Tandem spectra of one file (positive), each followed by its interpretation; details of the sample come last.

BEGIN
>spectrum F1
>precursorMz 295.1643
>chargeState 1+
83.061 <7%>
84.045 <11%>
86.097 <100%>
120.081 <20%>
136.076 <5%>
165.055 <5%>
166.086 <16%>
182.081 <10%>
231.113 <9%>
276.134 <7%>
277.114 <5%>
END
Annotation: [M+H]+ of C15H22N2O4; a weak lead is H-Leu-Tyr-OH, CC(C)CC(N)C(=O)NC(Cc1ccc(O)cc1)C(=O)O or something close to it. Likely class: Carboxylic acids and derivatives. (p = 0.55). RT 0.6 min.
Annotated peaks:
m/z 231.113 C13H15N2O2+ (loss of C2H8O2)
m/z 182.081 C9H12NO3+
m/z 166.086 C9H12NO2+
m/z 165.055 C9H9O3+
m/z 136.076 C8H10NO+
m/z 120.081 C8H10N+
m/z 86.097 C5H12N+
m/z 84.045 C4H6NO+
m/z 83.061 C4H7N2+
Ranked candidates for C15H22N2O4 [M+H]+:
H-Leu-Tyr-OH, CC(C)CC(N)C(=O)NC(Cc1ccc(O)cc1)C(=O)O: 0.55
Ile-Tyr, CCC(C)C(N)C(=O)NC(Cc1ccc(O)cc1)C(=O)O: 0.11
other: 0.34

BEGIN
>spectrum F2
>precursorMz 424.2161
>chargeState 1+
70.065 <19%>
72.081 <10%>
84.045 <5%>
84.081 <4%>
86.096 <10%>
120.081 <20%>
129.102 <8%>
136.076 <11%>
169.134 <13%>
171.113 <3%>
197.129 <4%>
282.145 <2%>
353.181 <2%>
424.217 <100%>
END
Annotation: Likely formula C17H31N5O6 ([M+Na]+, ion C17H31N5NaO6+). Likely class: Polypeptides. This scan alone may not settle the call. (p = 0.92). RT 0.6 min.
Annotated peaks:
m/z 424.217 C17H31N5NaO6+ precursor
m/z 282.145 C13H20N3O4+
m/z 197.129 C10H17N2O2+
m/z 171.113 C8H15N2O2+
m/z 169.134 C9H17N2O+
m/z 136.076 C8H10NO+
m/z 129.102 C6H13N2O+
m/z 120.081 C8H10N+
m/z 86.096 C5H12N+
m/z 84.081 C5H10N+
m/z 84.045 C4H6NO+
m/z 72.081 C4H10N+
m/z 70.065 C4H8N+
Ranked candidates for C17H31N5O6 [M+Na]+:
CCC(C)C(NC(=O)C(C)NC(=O)C(N)CCC(N)=O)C(=O)NC(C)C(=O)O (in silico): 0.12
CC(C)CC(NC(=O)C(C)NC(=O)C(N)CCC(N)=O)C(=O)NC(C)C(=O)O (in silico): 0.04
other: 0.84

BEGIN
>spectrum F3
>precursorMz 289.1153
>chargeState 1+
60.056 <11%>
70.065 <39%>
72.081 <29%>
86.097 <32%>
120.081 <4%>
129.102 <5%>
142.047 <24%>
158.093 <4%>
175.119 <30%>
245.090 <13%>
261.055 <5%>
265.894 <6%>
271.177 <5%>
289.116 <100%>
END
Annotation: Likely H-Thr-Phe-OH, CC(O)C(N)C(=O)NC(Cc1ccccc1)C(=O)O or a close isomer (C13H18N2O4, [M+Na]+). Likely class: Carboxylic acids and derivatives. This ion alone may not settle the call. (p = 0.89). RT 0.6 min.
Annotated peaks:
m/z 289.116 C13H18N2NaO4+ precursor
m/z 245.090 C11H14N2NaO3+ (loss of C2H4O)
m/z 142.047 C4H9NNaO3+
m/z 129.102 C6H13N2O+
m/z 120.081 C8H10N+
m/z 86.097 C5H12N+
m/z 72.081 C4H10N+
m/z 70.065 C4H8N+

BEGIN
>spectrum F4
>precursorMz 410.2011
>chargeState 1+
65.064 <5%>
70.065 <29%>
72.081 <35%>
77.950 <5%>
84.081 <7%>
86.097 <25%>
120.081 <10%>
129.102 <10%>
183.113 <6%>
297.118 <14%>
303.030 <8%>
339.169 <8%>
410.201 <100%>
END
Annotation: Likely formula C16H29N5O6 ([M+Na]+, ion C16H29N5NaO6+). This scan alone may not settle the call. (p = 0.80). RT 0.6 min.
Annotated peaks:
m/z 410.201 C16H29N5NaO6+ precursor
m/z 297.118 C10H18N4NaO5+
m/z 183.113 C9H15N2O2+
m/z 129.102 C6H13N2O+
m/z 120.081 C8H10N+
m/z 86.097 C5H12N+
m/z 84.081 C5H10N+
m/z 72.081 C4H10N+
m/z 70.065 C4H8N+

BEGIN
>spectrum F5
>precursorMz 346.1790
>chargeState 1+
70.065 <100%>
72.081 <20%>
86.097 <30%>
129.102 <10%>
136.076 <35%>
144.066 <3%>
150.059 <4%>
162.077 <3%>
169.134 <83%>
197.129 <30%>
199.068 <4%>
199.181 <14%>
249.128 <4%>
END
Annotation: Likely Pro-Val-Met, CSCCC(NC(=O)C(NC(=O)C1CCCN1)C(C)C)C(=O)O or a close isomer (C15H27N3O4S, [M+H]+). Likely class: Carboxylic acids and derivatives. (p = 0.72). RT 0.6 min.
Annotated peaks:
m/z 199.181 C11H23N2O+
m/z 197.129 C10H17N2O2+
m/z 169.134 C9H17N2O+
m/z 136.076 C8H10NO+
m/z 129.102 C6H13N2O+
m/z 86.097 C5H12N+
m/z 72.081 C4H10N+
m/z 70.065 C4H8N+
Ranked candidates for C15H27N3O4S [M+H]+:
Pro-Val-Met, CSCCC(NC(=O)C(NC(=O)C1CCCN1)C(C)C)C(=O)O: 0.72
other: 0.28

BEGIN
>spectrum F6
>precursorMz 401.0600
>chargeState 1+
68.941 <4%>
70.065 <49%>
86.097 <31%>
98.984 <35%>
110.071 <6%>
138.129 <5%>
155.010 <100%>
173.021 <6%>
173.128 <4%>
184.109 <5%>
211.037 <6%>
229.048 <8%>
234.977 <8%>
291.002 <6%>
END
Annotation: By mass alone: 110.071 C5H8N3+, 86.097 C5H12N+, 70.065 C4H8N+. Often a marker: 86.097 (leucine or isoleucine immonium), 70.065 (proline immonium); isomers are possible. Ranked ion formulas (unconfirmed): C12H14N6O8P+ (score 0.12, explains 88%). RT 0.7 min.

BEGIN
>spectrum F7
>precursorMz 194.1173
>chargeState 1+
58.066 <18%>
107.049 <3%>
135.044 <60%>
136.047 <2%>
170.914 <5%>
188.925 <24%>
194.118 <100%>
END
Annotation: [M]+ of C11H16NO2; a weak lead is (4-carboxyphenyl)methyl-trimethylazanium, C[N+](C)(C)Cc1ccc(C(=O)O)cc1 or something close to it. Likely class: Benzene and substituted derivatives. (p = 0.52). RT 0.7 min.
Annotated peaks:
m/z 194.118 C11H16NO2+ precursor
m/z 135.044 C8H7O2+ (loss of C3H9N)
m/z 107.049 C7H7O+ (loss of C4H9NO)
m/z 58.066 C3H8N+
Ranked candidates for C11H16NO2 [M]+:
(4-carboxyphenyl)methyl-trimethylazanium, C[N+](C)(C)Cc1ccc(C(=O)O)cc1: 0.43
(3-carboxyphenyl)methyl-trimethylazanium, C[N+](C)(C)Cc1cccc(C(=O)O)c1: 0.03
other: 0.54

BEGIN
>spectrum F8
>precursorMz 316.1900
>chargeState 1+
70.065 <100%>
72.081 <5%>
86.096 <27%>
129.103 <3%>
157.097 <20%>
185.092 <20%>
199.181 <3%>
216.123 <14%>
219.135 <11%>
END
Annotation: By mass alone: 86.096 C5H12N+, 70.065 C4H8N+. Often a marker: 86.096 (leucine or isoleucine immonium), 70.065 (proline immonium); isomers are possible. RT 0.8 min.

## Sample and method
Source: Mus musculus
Acquired on: Q Exactive
Study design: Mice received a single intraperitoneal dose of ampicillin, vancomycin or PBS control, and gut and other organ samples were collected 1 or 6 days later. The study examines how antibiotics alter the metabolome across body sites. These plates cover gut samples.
Material: stomach
Extract: methanol-water (1:1)
Method: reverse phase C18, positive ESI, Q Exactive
Project: ABX 3D Mouse Plates 1-16
